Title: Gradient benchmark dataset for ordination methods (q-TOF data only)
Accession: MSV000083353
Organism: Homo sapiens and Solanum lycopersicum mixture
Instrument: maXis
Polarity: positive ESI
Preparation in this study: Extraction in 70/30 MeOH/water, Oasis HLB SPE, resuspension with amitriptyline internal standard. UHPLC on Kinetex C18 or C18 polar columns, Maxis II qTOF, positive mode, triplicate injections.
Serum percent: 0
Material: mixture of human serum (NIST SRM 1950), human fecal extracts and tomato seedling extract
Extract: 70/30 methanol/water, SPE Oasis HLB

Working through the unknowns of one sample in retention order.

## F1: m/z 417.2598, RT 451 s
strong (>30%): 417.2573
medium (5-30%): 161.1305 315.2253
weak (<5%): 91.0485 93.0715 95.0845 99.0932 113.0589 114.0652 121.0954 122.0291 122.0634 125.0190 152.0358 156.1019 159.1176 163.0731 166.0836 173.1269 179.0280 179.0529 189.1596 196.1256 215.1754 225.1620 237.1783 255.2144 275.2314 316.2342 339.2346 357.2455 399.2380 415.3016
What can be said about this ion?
Tentative composition C23H38NaO5+.

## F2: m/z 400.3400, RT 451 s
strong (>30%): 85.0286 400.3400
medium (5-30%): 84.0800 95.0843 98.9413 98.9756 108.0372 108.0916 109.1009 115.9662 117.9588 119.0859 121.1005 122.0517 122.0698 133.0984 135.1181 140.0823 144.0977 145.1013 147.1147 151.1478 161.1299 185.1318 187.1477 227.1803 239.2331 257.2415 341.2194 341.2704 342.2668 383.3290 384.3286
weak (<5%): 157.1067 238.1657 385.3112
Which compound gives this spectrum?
The ion is C23H46NO4+.

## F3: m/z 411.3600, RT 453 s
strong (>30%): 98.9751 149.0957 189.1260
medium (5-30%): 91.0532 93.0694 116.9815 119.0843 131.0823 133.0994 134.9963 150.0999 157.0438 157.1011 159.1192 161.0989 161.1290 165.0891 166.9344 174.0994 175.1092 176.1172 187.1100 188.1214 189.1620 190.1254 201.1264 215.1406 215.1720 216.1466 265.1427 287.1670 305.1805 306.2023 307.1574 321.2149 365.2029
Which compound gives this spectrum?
Tentative composition C29H47O+.
Peak formulas, by exact mass: 91.0532 = C7H7+ | 93.0694 = C7H9+ | 119.0843 = C9H11+ | 149.0957 = C10H13O+ | 157.1011 = C12H13+ | 187.1100 = C13H15O+ | 189.1260 = C13H17O+ | 189.1620 = C14H21+ | 201.1264 = C14H17O+
Candidates for C29H46O [M+H]+, with the chance of each: Stigmasta-4,6-dien-3-one, CCC(CCC(C)C1CCC2C3C=CC4=CC(=O)CCC4(C)C3CCC12C)C(C)C (15%) | Stigmasta-3,5-dien-7-one, CCC(CCC(C)C1CCC2C3C(=O)C=C4C=CCCC4(C)C3CCC12C)C(C)C (6%) | CC(C)=CCCC(C)CCCC(C)=CCCC1(C)CCc2cc(C)c(C)c(C)c2O1 (4%) | other (75%)

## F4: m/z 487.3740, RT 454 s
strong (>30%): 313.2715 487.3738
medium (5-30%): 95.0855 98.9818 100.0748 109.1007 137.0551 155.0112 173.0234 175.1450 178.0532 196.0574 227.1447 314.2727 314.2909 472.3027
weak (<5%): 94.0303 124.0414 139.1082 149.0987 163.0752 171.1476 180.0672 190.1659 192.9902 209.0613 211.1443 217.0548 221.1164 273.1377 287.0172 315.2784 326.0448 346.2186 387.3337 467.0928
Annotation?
Likely formula C29H52O4 ([M+Na]+, ion C29H52NaO4+). This ion alone may not settle the call.
Peak formulas, by exact mass: 95.0855 = C7H11+ | 109.1007 = C8H13+ | 139.1082 = C7H16NaO+ | 163.0752 = C10H11O2+ | 221.1164 = C13H17O3+ | 313.2715 = C19H37O3+ | 487.3738 = C29H52NaO4+ (precursor)

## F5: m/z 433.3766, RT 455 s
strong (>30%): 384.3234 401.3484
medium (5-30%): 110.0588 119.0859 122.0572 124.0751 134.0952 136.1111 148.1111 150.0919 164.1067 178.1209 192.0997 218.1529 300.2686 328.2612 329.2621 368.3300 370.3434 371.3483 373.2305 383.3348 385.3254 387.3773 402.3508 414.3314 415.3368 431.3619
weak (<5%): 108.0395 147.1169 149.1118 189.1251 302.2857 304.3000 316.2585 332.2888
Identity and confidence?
Tentative composition C27H49N2O2+.

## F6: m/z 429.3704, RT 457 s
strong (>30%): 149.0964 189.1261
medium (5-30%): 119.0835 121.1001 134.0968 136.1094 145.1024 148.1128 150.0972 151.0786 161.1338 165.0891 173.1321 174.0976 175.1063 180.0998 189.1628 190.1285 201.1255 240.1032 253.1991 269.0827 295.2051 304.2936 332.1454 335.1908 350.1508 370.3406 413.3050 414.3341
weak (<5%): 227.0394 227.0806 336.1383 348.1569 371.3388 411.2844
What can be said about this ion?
Tentative composition C29H49O2+.
Peak formulas, by exact mass: 121.1001 = C9H13+ | 149.0964 = C10H13O+ | 173.1321 = C13H17+ | 189.1261 = C13H17O+ | 189.1628 = C14H21+ | 201.1255 = C14H17O+

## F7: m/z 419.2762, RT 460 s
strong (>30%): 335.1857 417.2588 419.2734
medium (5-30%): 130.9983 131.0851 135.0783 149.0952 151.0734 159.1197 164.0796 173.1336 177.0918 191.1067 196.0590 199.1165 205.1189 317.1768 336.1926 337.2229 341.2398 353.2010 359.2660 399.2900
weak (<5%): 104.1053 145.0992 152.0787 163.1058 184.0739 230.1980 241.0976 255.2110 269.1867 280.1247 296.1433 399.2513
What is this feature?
Tentative composition C23H40NaO5+. A better scan would help confirm this.

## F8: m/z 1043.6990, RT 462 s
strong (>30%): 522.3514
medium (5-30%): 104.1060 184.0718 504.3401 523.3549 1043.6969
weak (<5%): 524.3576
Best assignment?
The ion is C52H105N2O14P2+. Much of the strong signal is not assigned to this ion.

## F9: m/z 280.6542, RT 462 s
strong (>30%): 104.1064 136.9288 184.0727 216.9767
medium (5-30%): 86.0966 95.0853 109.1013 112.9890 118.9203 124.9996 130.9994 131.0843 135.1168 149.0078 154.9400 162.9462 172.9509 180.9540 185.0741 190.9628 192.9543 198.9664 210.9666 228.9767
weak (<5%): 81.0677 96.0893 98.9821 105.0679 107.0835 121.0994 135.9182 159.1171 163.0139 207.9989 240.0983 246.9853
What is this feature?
Reads as inorganic or metal-containing ion. A better scan would help confirm this.

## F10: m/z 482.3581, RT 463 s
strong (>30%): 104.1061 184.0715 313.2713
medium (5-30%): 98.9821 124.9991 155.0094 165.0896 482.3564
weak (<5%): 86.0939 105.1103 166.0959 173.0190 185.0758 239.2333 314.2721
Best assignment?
Tentatively the lipid PC O-16:0 (C24H52NO6P, [M+H]+).
Peak formulas, by exact mass: 104.1061 = C5H14NO+ | 124.9991 = C2H6O4P+ | 155.0094 = C3H8O5P+ | 165.0896 = C10H13O2+ | 184.0715 = C5H15NO4P+ | 313.2713 = C19H37O3+ | 482.3564 = C24H53NO6P+ (precursor)

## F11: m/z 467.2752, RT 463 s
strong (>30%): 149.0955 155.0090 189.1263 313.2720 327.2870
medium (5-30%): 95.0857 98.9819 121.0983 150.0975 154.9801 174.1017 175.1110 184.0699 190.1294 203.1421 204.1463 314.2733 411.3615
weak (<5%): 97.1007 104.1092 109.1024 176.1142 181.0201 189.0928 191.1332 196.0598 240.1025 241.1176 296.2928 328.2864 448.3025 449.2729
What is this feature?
Tentatively the lipid LPG 16:0 (C22H45O9P, [M+H-H2O]+). This ion alone may not settle the call.
Peak formulas, by exact mass: 95.0857 = C7H11+ | 149.0955 = C10H13O+ | 155.0090 = C3H8O5P+ | 175.1110 = C12H15O+ | 189.1263 = C13H17O+ | 203.1421 = C14H19O+ | 313.2720 = C19H37O3+ | 327.2870 = C20H39O3+

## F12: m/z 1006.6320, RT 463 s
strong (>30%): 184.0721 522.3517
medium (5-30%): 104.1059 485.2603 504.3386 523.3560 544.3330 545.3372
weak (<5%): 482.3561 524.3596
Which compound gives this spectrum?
Tentative composition C48H98NO16P2+. This ion alone may not settle the call. Much of the strong signal is not assigned to this ion.

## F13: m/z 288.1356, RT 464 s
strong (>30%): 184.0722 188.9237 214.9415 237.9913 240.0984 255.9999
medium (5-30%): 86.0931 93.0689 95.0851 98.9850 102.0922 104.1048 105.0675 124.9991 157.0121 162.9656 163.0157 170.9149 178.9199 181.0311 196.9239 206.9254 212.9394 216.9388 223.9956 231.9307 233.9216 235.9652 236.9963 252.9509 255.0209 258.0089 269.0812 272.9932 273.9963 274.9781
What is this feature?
Small ions: 95.0851 C7H11+, 93.0689 C7H9+.

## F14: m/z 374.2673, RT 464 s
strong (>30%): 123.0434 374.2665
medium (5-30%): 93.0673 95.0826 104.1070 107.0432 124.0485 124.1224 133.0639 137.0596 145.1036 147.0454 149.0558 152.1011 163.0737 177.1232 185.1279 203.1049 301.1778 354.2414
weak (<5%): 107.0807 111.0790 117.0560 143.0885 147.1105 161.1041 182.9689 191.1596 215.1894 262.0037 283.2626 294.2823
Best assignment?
Tentative composition C23H36NO3+. A better scan would help confirm this.
Peak formulas, by exact mass: 104.1070 = C5H14NO+ | 111.0790 = C7H11O+ | 123.0434 = C7H7O2+ | 133.0639 = C9H9O+ | 137.0596 = C8H9O2+ | 163.0737 = C10H11O2+ | 203.1049 = C13H15O2+ | 301.1778 = C19H25O3+ | 374.2665 = C23H36NO3+ (precursor)

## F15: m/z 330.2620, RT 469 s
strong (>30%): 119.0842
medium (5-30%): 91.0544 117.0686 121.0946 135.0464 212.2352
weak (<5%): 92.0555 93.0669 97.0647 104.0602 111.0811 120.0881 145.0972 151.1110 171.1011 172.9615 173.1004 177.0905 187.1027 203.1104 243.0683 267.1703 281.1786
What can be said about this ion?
Small ions: 117.0686 C9H9+, 91.0544 C7H7+.

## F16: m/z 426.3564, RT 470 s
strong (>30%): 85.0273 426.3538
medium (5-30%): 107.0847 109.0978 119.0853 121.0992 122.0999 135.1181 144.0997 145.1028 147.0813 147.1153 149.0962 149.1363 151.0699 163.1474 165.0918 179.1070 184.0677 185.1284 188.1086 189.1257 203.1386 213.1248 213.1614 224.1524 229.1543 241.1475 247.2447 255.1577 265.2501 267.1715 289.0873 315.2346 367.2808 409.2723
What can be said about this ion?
Tentative composition C25H48NO4+.
